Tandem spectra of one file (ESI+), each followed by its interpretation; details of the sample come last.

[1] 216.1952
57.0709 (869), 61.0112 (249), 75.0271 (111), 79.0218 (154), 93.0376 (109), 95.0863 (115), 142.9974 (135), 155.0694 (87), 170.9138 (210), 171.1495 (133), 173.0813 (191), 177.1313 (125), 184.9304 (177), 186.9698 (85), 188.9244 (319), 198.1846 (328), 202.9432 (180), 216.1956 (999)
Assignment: C12H26NO2+; most likely C12H22O2 as [M+NH4]+. No structure assigned. Retention 14.5 min. CE 30.

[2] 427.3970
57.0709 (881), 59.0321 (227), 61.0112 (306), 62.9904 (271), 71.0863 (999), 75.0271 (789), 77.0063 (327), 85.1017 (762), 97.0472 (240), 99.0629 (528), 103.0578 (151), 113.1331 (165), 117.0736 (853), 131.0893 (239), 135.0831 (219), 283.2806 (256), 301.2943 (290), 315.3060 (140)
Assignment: Fragments with one fitting formula: 113.1331 C8H17+, 85.1017 C6H13+, 71.0863 C5H11+. Retention 14.6 min. CE 30.

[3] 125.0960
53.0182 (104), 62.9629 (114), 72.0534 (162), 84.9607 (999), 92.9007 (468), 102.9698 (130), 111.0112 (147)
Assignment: Tentative composition C8H13O+. Possibly formed in the source. Retention 14.6 min. CE 30.

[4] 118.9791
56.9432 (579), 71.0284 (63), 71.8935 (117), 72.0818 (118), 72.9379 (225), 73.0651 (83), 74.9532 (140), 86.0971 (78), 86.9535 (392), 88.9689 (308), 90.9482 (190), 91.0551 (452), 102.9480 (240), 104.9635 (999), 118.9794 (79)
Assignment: Likely inorganic or metal-containing ion. Confidence 0.80. Retention 14.7 min. CE 30.

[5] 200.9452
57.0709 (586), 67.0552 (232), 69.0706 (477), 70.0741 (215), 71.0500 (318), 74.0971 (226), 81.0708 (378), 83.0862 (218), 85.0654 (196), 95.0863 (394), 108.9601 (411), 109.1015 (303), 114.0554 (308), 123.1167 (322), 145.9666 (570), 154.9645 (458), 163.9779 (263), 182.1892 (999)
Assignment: Unassigned. Retention 14.7 min. CE 30.

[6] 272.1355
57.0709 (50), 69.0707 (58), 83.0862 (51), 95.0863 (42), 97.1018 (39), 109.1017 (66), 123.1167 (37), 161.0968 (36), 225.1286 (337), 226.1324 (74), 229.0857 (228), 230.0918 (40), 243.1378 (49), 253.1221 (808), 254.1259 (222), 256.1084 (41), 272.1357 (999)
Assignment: Composition C17H19O3+; not identified further. The selected precursor is its M+1 isotope peak. Retention 14.7 min. CE 30.

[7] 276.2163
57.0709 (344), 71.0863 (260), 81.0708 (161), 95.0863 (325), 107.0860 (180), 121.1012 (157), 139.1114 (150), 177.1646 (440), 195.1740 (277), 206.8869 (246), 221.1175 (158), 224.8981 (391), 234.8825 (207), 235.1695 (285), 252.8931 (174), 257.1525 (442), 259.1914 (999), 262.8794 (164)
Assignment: Tentative composition C14H30NO4+. This ion alone may not settle the call. Confidence 0.78. Retention 14.8 min. CE 30.
Fragment ions: 57.0709 C4H9+ | 71.0863 C5H11+ | 81.0708 C6H9+ loss of C8H21NO4 | 95.0863 C7H11+ loss of C7H19NO4 | 107.0860 C8H11+ loss of C6H19NO4 | 121.1012 C9H13+ loss of C5H17NO4 | 139.1114 C9H15O+ loss of C5H15NO3 | 177.1646 C13H21+ loss of CH9NO4 | 259.1914 C14H27O4+ loss of NH3

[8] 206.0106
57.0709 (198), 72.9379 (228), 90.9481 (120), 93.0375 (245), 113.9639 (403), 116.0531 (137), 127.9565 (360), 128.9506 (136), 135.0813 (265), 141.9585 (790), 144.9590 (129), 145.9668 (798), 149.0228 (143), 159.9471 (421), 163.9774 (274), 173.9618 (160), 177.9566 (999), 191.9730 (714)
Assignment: Likely inorganic or metal-containing ion. Confidence 0.80. Retention 14.8 min. CE 30.

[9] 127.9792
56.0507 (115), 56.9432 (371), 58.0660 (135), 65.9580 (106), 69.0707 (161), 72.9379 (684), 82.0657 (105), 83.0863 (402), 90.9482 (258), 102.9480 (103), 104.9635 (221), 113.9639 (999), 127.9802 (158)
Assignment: Likely inorganic or metal-containing ion. Confidence 0.80. Retention 14.8 min. CE 30.

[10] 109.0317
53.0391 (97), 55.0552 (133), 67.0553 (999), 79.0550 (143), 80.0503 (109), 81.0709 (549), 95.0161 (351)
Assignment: Unknown. Retention 14.9 min. CE 30.

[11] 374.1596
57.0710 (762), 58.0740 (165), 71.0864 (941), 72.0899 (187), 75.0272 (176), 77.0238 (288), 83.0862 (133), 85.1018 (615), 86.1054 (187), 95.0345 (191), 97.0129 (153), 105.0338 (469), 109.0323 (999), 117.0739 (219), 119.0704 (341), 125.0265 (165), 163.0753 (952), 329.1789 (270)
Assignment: C20H24NO6+; most likely C20H20O6 as [M+NH4]+. No structure assigned. Confidence 0.76. Retention 15.0 min. CE 30.
Fragment ions: 57.0710 C4H9+ | 71.0864 C5H11+ | 77.0238 C2H5O3+ | 83.0862 C6H11+ | 85.1018 C6H13+ | 95.0345 C2H7O4+ | 97.0129 CH5O5+ | 105.0338 C7H5O+ | 119.0704 C5H11O3+ | 163.0753 C10H11O2+

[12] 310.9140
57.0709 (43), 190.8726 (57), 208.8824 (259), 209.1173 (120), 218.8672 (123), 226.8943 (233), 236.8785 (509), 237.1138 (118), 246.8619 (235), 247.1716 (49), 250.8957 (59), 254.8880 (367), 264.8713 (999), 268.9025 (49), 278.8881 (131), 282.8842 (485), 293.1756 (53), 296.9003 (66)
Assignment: Likely inorganic or metal-containing ion. Confidence 0.80. Retention 15.0 min. CE 30.

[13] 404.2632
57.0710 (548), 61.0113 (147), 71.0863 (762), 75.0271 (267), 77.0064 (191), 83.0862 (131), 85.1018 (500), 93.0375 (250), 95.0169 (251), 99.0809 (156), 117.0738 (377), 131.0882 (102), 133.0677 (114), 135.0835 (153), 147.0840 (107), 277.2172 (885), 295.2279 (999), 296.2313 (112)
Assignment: Tentative composition C20H38NO7+. This spectrum alone may not be enough to confirm it. Confidence 0.58. Retention 15.0 min. CE 30.
Fragment ions: 57.0710 C4H9+ | 71.0863 C5H11+ | 83.0862 C6H11+ | 85.1018 C6H13+ | 99.0809 C6H11O+ | 277.2172 C18H29O2+ loss of C2H9NO5 | 295.2279 C18H31O3+ loss of C2H7NO4

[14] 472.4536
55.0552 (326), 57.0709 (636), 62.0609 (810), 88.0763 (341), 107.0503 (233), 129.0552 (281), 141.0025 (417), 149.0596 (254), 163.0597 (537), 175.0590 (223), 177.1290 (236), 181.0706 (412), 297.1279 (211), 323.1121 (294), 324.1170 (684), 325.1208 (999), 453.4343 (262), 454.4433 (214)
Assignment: Fragments with one fitting formula: 129.0552 C6H9O3+, 88.0763 C4H10NO+. Retention 15.0 min. CE 30.

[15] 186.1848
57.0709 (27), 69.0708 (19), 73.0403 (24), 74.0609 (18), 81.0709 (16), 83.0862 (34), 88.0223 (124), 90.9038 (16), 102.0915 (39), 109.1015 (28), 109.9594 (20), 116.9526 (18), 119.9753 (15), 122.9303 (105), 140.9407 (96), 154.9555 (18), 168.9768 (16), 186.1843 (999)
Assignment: Fragments with one fitting formula: 102.0915 C5H12NO+, 83.0862 C6H11+. Retention 15.0 min. CE 30.

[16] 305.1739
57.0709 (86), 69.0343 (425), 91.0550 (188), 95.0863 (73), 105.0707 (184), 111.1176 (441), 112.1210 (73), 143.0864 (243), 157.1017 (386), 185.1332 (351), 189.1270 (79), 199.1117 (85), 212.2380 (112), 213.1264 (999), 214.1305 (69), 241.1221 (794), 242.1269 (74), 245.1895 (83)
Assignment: Composition C18H25O4+; not identified further. Confidence 0.99. Retention 15.0 min. CE 30.
Fragment ions: 57.0709 C4H9+ | 69.0343 C4H5O+ | 91.0550 C7H7+ | 95.0863 C7H11+ | 105.0707 C8H9+ | 111.1176 C8H15+ loss of C10H10O4 | 143.0864 C11H11+ loss of C7H14O4 | 157.1017 C12H13+ loss of C6H12O4 | 185.1332 C14H17+ loss of C4H8O4 | 199.1117 C14H15O+ loss of C4H10O3

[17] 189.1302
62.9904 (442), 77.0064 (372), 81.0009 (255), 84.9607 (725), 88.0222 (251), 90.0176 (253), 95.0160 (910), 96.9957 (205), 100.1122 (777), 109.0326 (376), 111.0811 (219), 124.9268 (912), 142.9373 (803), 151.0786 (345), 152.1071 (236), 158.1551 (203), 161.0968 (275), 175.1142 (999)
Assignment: Unknown. Retention 15.0 min. CE 30.

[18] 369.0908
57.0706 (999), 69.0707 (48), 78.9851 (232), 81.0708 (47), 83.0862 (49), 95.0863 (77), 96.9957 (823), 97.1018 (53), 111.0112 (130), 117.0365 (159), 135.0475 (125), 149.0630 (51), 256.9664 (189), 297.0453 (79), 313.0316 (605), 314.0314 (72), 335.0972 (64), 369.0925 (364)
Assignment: Fragments with one fitting formula: 97.1018 C7H13+, 95.0863 C7H11+, 57.0706 C4H9+. Retention 15.0 min. CE 30.

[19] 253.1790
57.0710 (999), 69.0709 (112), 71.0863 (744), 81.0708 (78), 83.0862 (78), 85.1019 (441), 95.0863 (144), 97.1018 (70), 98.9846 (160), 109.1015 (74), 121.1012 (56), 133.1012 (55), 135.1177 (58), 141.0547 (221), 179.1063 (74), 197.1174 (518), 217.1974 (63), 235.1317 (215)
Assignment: C15H25O3+; most likely C15H24O3 as [M+H]+. No structure assigned. Confidence 0.78. Retention 15.0 min. CE 30.
Fragment ions: 57.0710 C4H9+ loss of C11H16O3 | 69.0709 C5H9+ loss of C10H16O3 | 71.0863 C5H11+ loss of C10H14O3 | 81.0708 C6H9+ loss of C9H16O3 | 83.0862 C6H11+ loss of C9H14O3 | 85.1019 C6H13+ loss of C9H12O3 | 95.0863 C7H11+ loss of C8H14O3 | 97.1018 C7H13+ loss of C8H12O3 | 109.1015 C8H13+ loss of C7H12O3 | 121.1012 C9H13+ loss of C6H12O3 | 133.1012 C10H13+ loss of C5H12O3 | 135.1177 C10H15+ loss of C5H10O3 | 141.0547 C7H9O3+ loss of C8H16 | 197.1174 C11H17O3+ loss of C4H8

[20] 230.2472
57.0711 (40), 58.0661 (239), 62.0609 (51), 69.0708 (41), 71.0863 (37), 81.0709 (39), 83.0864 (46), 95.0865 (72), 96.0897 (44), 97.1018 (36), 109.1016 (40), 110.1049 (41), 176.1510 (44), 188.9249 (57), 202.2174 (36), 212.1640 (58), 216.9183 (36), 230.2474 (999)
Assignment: Tentative composition C14H32NO+. Confidence 0.86. Retention 15.1 min. CE 30.
Fragment ions: 57.0711 C4H9+ loss of C10H23NO | 58.0661 C3H8N+ loss of C11H24O | 62.0609 C2H8NO+ loss of C12H24 | 69.0708 C5H9+ loss of C9H23NO | 71.0863 C5H11+ loss of C9H21NO | 81.0709 C6H9+ loss of C8H23NO | 83.0864 C6H11+ loss of C8H21NO | 95.0865 C7H11+ loss of C7H21NO | 97.1018 C7H13+ loss of C7H19NO | 109.1016 C8H13+ loss of C6H19NO | 202.2174 C12H28NO+ loss of C2H4 | 230.2474 C14H32NO+ precursor

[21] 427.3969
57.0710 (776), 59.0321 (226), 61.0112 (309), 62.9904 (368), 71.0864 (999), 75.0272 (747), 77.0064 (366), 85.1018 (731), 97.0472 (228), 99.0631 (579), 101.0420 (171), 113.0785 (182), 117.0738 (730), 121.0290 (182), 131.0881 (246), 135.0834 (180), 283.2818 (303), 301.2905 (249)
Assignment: Fragments with one fitting formula: 85.1018 C6H13+. Retention 15.1 min. CE 30.

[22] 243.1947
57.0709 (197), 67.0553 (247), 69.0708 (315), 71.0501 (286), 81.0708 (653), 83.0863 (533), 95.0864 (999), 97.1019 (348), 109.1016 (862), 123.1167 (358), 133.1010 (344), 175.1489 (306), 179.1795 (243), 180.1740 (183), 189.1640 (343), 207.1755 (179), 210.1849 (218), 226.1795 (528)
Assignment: C14H27O3+; most likely C14H26O3 as [M+H]+. No structure assigned. Confidence 0.88. Retention 15.2 min. CE 30.
Fragment ions: 57.0709 C4H9+ loss of C10H18O3 | 67.0553 C5H7+ loss of C9H20O3 | 69.0708 C5H9+ loss of C9H18O3 | 71.0501 C4H7O+ loss of C10H20O2 | 81.0708 C6H9+ loss of C8H18O3 | 83.0863 C6H11+ loss of C8H16O3 | 95.0864 C7H11+ loss of C7H16O3 | 97.1019 C7H13+ loss of C7H14O3 | 109.1016 C8H13+ loss of C6H14O3 | 123.1167 C9H15+ loss of C5H12O3 | 133.1010 C10H13+ loss of C4H14O3 | 175.1489 C13H19+ loss of CH8O3 | 179.1795 C13H23+ loss of CH2O2 + H2O | 189.1640 C14H21+ loss of 3 H2O | 207.1755 C14H23O+ loss of 2 H2O
Possible structures for C14H26O3 [M+H]+ (probability): 10% 13-keto myristic acid, CC(=O)CCCCCCCCCCCC(=O)O | 90% none of these

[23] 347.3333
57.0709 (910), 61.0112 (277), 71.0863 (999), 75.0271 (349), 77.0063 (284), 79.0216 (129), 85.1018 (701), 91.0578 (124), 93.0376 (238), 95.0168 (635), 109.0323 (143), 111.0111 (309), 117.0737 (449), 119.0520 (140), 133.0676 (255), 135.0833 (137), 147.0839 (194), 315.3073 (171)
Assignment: Fragments with one fitting formula: 85.1018 C6H13+, 71.0863 C5H11+. Retention 15.4 min. CE 30.

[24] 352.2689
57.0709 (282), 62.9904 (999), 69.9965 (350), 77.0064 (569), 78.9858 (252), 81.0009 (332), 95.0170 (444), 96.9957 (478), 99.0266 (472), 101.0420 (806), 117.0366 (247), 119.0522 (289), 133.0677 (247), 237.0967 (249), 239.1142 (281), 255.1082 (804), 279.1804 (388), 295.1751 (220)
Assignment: Not annotated. Retention 15.4 min. CE 30.

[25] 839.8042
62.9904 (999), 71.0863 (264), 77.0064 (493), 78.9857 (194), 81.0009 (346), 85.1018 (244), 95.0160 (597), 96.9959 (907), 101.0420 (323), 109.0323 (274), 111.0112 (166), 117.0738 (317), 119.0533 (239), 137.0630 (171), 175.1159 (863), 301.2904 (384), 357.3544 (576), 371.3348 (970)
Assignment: Fragments with one fitting formula: 85.1018 C6H13+, 71.0863 C5H11+. Retention 15.4 min. CE 30.

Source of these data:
Organism or sample type: Homo sapiens
MS platform: Agilent 6545 QTOF
Genotype: control (empty vector)
Extract: 80% methanol
Strain: MDA-MB-231
Material: breast cancer cells
Sample: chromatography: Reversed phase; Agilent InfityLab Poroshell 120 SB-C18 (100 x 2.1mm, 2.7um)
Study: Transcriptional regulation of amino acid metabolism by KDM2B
